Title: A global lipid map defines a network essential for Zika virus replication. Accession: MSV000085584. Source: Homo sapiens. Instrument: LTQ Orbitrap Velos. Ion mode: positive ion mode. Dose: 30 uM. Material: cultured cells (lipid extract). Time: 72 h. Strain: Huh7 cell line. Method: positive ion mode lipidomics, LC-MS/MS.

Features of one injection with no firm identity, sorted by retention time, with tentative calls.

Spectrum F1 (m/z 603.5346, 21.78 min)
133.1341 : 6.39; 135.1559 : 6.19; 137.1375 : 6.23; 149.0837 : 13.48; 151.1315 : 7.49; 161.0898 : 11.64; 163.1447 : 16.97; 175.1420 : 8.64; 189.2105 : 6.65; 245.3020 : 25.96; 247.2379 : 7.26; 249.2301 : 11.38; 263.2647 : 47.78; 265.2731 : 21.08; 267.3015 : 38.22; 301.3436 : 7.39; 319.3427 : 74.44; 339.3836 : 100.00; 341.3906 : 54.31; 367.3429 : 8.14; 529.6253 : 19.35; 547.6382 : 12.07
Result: Ion formula C39H71O4+; adduct and structure open. A better scan would help confirm this. Much of the strong signal is not assigned to this ion.

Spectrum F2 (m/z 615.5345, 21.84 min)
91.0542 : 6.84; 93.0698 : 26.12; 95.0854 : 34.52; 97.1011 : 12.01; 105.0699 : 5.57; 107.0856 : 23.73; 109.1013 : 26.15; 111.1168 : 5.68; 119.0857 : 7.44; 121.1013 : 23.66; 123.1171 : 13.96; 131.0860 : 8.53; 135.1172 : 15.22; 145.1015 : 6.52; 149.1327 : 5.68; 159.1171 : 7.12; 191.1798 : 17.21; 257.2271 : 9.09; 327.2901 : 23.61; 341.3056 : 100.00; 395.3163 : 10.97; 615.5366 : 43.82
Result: Best ion formula, uncertain: C40H71O4+. Likely class: Glycerolipids.
Peaks:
91.0542 = C7H7+
93.0698 = C7H9+
95.0854 = C7H11+
97.1011 = C7H13+
105.0699 = C8H9+
107.0856 = C8H11+
109.1013 = C8H13+
111.1168 = C8H15+
119.0857 = C9H11+
121.1013 = C9H13+
123.1171 = C9H15+
131.0860 = C10H11+
135.1172 = C10H15+
145.1015 = C11H13+
149.1327 = C11H17+
159.1171 = C12H15+
191.1798 = C14H23+
257.2271 = C19H29+
327.2901 = C20H39O3+
341.3056 = C21H41O3+
395.3163 = C24H43O4+
615.5366 = C40H71O4+ (precursor)

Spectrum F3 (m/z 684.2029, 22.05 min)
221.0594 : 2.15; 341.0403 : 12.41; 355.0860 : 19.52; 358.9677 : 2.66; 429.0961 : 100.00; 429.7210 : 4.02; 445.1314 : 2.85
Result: Likely siloxane background ion. A better scan would help confirm this.

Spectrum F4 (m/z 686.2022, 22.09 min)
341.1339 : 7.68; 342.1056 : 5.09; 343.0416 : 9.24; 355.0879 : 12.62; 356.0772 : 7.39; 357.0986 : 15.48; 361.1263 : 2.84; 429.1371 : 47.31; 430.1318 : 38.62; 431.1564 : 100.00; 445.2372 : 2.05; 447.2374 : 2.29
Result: Likely siloxane background ion. A better scan would help confirm this.

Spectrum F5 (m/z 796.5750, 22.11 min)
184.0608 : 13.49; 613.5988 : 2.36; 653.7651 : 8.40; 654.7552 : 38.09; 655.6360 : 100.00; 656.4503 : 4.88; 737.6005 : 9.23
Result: Best ion formula, uncertain: C45H81NO8P+. The selected precursor is its M+2 isotope peak.

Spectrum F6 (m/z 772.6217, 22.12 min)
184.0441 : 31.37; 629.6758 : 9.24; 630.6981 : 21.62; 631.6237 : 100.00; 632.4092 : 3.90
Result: Best ion formula, uncertain: C44H87NO7P+.

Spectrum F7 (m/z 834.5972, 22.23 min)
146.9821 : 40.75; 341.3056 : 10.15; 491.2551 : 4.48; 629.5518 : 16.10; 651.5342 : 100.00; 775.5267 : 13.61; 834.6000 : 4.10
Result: Best ion formula, uncertain: C46H86NNaO8P+. Likely class: Glycerophospholipids.
Peaks:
146.9821 = C2H5NaO4P+
341.3056 = C21H41O3+
491.2551 = C25H41NaO6P+
775.5267 = C43H77NaO8P+ (C3H9N lost)
834.6000 = C46H86NNaO8P+ (precursor)

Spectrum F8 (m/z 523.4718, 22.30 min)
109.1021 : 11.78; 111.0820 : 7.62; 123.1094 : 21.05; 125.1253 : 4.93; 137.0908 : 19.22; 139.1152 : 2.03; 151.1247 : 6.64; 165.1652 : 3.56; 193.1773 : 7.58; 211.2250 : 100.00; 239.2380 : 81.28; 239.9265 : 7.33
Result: Ion formula C33H63O4+; adduct and structure open. A better scan would help confirm this.
